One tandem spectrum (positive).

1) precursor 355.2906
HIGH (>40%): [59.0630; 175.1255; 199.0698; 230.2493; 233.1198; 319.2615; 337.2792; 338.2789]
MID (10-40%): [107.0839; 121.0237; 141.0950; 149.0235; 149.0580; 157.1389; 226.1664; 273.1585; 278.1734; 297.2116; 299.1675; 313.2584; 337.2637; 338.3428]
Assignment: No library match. No formula scored well. Losses from the precursor: H2O to 337.2792. RT 51 s.

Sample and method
Source: Mus musculus
Run details: time: 24 weeks of age; material: dorsal root ganglia; treatment: high-fat diet; strain: C57BL/6
Project: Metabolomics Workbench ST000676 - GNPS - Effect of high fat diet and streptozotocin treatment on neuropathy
